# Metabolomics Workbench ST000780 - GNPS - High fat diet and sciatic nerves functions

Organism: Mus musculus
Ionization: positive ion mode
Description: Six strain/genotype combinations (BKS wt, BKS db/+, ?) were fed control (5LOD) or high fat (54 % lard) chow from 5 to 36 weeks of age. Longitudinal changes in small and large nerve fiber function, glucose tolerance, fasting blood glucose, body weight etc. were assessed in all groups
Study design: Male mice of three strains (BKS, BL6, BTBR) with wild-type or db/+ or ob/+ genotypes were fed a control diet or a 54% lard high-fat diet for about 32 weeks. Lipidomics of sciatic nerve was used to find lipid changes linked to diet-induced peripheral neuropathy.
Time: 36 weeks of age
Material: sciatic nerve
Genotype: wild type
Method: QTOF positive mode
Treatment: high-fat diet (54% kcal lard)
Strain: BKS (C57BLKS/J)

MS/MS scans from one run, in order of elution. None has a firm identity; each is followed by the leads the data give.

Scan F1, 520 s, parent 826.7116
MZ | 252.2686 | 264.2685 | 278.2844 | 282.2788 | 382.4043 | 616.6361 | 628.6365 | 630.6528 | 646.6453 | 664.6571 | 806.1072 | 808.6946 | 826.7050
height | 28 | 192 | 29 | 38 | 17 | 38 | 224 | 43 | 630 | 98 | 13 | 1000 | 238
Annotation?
The ion is C49H96NO8+.

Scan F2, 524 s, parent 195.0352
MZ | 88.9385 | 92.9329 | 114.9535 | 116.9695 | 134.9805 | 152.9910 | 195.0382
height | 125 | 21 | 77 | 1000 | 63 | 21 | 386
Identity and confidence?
Reads as inorganic or metal-containing ion. Confidence 0.80.

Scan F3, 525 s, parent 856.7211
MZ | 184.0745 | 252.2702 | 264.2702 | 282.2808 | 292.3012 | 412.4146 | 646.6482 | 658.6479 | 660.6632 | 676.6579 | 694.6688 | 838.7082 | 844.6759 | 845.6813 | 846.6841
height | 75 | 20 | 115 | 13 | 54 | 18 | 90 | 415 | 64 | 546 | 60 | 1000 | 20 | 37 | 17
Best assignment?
The ion is C50H98NO9+. Likely class: Sphingolipids. Confidence 1.00.
Peaks: 264.2702: C18H34N+; 292.3012: C20H38N+; 646.6482: C43H84NO2+; 658.6479: C44H84NO2+; 660.6632: C44H86NO2+; 676.6579: C44H86NO3+; 694.6688: C44H88NO4+

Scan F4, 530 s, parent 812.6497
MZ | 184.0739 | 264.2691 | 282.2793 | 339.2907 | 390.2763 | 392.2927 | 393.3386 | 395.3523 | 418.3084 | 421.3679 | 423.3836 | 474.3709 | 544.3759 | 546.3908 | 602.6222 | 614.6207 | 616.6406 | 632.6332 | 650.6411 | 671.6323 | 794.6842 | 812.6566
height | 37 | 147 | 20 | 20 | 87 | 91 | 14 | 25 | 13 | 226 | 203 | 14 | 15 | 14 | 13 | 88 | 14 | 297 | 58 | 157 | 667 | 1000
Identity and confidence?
The ion is C47H91NO7P+. Likely class: Glycerophospholipids. Confidence 0.93.
Peaks: 184.0739: C5H15NO4P+; 264.2691: C18H34N+; 390.2763: C20H41NO4P+; 392.2927: C20H43NO4P+; 421.3679: C27H49O3+; 423.3836: C27H51O3+; 632.6332: C42H82NO2+; 671.6323: C45H83O3+; 812.6566: C47H91NO7P+ (precursor)

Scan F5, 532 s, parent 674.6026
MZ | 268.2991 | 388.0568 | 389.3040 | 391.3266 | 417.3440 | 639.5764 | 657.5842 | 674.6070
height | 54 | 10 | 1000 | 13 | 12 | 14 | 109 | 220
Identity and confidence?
C43H80NO4+; most likely C43H76O4 as [M+NH4]+. No structure assigned. Likely class: Glycerolipids. Confidence 0.98.
Peaks: 268.2991: C18H38N+; 389.3040: C25H41O3+; 657.5842: C43H77O4+ (NH3 lost); 674.6070: C43H80NO4+ (precursor)

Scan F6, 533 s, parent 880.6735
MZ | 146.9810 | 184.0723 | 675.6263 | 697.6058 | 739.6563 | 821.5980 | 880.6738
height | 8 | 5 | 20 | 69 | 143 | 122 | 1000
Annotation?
Likely the lipid PC 41:1 (C49H96NO8P, [M+Na]+). This ion alone may not settle the call. Confidence 0.85.
Peaks: 739.6563: C47H88NaO4+; 880.6738: C49H96NNaO8P+ (precursor)

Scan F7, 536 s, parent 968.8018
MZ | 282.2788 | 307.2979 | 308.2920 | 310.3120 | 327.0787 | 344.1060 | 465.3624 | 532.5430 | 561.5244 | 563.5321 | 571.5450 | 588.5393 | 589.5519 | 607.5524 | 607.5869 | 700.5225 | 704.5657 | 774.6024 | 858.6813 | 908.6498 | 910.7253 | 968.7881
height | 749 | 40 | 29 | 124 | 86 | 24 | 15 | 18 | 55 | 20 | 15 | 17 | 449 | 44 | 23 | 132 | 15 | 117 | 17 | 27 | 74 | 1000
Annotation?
Tentative composition C57H111NO8P+. Confidence 0.67.
Structure candidates for C57H110NO8P [M+H]+, most likely first: 47% CCCCCCCCC=CCCCCCCCC(=O)OC(COC=CCCCCCCCCCCCCCCCC)COP(=O)(O)OCCNC(=O)CCCCCCCCCCCCCCC; 53% something else
Peaks: 282.2788: C18H36NO+; 310.3120: C20H40NO+; 561.5244: C37H69O3+; 774.6024: C43H85NO8P+; 910.7253: C53H101NO8P+ (C4H10 lost)

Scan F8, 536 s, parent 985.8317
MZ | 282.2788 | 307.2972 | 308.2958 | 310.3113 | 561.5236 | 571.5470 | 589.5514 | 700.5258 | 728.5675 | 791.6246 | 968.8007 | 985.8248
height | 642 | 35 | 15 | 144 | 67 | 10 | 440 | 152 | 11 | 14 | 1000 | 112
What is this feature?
Tentative composition C57H114N2O8P+. This ion alone may not settle the call. Confidence 0.59.
Peaks: 282.2788: C18H36NO+; 310.3113: C20H40NO+; 700.5258: C39H75NO7P+; 968.8007: C57H111NO8P+ (NH3 lost); 985.8248: C57H114N2O8P+ (precursor)

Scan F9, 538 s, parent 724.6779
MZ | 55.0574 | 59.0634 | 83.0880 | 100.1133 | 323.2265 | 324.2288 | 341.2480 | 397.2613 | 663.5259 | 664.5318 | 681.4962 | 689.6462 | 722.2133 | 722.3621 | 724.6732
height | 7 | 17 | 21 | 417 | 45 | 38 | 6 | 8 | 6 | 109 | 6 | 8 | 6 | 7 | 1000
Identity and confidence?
Ranked ion formulas (unconfirmed): C45H90NO5+ (56% of fragment height). Small ions: 100.1133 C6H14N+.

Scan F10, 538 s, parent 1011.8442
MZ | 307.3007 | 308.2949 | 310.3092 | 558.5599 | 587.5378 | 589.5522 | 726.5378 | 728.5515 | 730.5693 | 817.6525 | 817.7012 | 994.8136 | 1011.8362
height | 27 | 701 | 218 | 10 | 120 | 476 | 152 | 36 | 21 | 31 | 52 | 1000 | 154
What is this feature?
C59H116N2O8P+; most likely C59H112NO8P as [M+NH4]+. No structure assigned. Confidence 0.75.
Structure candidates for C59H112NO8P [M+NH4]+, most likely first: 27% CCCCCC=CCC=CCCCCCCCC(=O)OC(COCCCCCCCCCCCCCCCCCC)COP(=O)(O)OCCNC(=O)CCCCCCCC=CCCCCCCCC; 73% something else
Peaks: 308.2949: C20H38NO+; 310.3092: C20H40NO+

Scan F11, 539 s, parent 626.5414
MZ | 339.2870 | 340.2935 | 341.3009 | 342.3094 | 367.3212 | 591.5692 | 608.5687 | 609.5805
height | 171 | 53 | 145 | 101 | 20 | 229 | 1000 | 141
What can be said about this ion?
Reads as inorganic or metal-containing ion. Confidence 0.80.

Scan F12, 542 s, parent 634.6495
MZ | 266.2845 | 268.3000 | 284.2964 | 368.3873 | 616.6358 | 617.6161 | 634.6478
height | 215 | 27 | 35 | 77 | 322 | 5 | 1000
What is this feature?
The ion is C42H84NO2+. Confidence 1.00.
Peaks: 266.2845: C18H36N+; 268.3000: C18H38N+; 284.2964: C18H38NO+; 368.3873: C24H50NO+; 634.6478: C42H84NO2+ (precursor)

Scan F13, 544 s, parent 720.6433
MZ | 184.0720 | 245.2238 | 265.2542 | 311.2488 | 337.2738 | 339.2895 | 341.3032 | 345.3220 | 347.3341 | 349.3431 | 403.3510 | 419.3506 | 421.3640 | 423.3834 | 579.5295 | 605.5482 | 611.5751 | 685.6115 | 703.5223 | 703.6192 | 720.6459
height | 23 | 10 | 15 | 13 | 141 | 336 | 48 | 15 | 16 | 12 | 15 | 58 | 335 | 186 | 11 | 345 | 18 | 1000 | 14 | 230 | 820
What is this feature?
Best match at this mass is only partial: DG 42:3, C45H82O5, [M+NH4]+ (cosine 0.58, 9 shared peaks). Neutral losses: NH3 to 703.6192, H2O + NH3 to 685.6115.

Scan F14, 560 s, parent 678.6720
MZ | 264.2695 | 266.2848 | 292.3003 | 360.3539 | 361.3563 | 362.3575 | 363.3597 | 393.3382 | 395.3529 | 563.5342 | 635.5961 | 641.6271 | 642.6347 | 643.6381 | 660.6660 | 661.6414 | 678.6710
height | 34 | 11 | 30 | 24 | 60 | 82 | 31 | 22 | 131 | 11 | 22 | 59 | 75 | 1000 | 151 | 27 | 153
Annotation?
A weak lead: Cer 44:1;O2, C44H87NO3, [M+H]+. Confidence 0.65.
Peaks: 395.3529: C25H47O3+; 643.6381: C44H83O2+ (H2O + NH3 lost); 660.6660: C44H86NO2+ (H2O lost); 678.6710: C44H88NO3+ (precursor)

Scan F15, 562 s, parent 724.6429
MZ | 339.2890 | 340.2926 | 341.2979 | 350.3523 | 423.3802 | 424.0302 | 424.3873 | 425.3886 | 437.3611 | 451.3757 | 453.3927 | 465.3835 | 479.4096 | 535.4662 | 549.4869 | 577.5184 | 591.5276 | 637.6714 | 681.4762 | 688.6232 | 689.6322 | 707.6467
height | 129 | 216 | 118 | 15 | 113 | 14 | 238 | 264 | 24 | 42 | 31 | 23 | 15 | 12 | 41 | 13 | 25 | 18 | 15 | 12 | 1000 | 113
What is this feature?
Tentative composition C44H86NO6+. Likely class: Glycerolipids. Confidence 0.89.
Peaks: 339.2890: C21H39O3+; 549.4869: C35H65O4+; 689.6322: C44H83NO4+•

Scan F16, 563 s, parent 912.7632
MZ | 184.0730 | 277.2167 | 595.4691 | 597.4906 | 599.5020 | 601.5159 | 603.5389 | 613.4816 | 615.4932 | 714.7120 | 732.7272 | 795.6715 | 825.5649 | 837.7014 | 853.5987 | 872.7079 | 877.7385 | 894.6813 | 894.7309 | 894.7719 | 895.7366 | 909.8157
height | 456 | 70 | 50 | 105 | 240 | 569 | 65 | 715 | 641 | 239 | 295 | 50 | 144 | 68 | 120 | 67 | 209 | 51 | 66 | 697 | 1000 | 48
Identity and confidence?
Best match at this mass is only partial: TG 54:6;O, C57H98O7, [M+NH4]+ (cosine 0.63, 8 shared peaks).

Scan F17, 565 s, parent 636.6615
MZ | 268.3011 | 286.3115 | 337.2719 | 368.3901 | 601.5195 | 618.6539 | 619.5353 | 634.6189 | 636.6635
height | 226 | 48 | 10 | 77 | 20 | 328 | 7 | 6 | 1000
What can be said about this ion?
[M+H]+ of C42H85NO2; a weak lead is N-[(2S,3R)-3-hydroxyoctadecan-2-yl]tetracosanamide, CCCCCCCCCCCCCCCCCCCCCCCC(=O)NC(C)C(O)CCCCCCCCCCCCCCC or something close to it. Confidence 0.53.
Structure candidates for C42H85NO2 [M+H]+, most likely first: 53% N-[(2S,3R)-3-hydroxyoctadecan-2-yl]tetracosanamide, CCCCCCCCCCCCCCCCCCCCCCCC(=O)NC(C)C(O)CCCCCCCCCCCCCCC; 5% N-(1-hydroxyoctadecan-2-yl)tetracosanamide, CCCCCCCCCCCCCCCCCCCCCCCC(=O)NC(CO)CCCCCCCCCCCCCCCC; 42% something else
Peaks: 268.3011: C18H38N+; 286.3115: C18H40NO+; 368.3901: C24H50NO+; 618.6539: C42H84NO+ (H2O lost); 636.6635: C42H86NO2+ (precursor)

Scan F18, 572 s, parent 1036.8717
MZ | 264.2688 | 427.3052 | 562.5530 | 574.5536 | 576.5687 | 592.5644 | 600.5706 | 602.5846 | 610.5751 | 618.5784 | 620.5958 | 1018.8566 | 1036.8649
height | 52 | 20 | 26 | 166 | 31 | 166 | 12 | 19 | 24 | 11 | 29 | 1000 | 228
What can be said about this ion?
C62H118NO10+; most likely C62H117NO10 as [M+H]+. No structure assigned.

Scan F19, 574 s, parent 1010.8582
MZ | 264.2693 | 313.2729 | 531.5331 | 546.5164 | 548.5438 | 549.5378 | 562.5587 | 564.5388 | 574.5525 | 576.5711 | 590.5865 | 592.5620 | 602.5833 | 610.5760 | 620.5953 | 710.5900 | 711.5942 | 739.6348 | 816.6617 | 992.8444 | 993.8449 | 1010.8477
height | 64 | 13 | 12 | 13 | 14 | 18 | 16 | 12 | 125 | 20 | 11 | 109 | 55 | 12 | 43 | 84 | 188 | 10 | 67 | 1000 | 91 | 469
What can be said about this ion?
Tentative composition C60H116NO10+. A better scan would help confirm this.

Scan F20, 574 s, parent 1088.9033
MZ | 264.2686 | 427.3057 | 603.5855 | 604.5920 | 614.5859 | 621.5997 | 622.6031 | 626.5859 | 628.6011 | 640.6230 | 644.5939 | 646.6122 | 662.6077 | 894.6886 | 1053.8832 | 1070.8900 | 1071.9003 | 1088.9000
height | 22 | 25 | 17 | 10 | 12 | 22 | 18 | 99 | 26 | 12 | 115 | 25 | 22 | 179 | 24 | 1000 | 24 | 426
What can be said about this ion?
Tentative composition C66H122NO10+.

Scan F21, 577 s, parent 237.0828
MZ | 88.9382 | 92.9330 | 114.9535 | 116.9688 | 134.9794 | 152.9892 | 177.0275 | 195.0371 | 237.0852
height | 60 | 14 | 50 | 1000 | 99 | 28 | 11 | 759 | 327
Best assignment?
Reads as calcium adduct ion (CaC8H21O3S+). Confidence 0.93.

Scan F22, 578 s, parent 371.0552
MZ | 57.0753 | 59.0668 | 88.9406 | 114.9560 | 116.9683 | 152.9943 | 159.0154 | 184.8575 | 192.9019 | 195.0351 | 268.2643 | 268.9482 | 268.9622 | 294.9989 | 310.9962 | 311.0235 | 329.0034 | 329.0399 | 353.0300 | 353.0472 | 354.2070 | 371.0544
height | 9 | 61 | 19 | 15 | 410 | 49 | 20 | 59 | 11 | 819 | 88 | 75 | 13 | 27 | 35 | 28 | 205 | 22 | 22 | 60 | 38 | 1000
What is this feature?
Reads as metal adduct ion. Confidence 0.78.
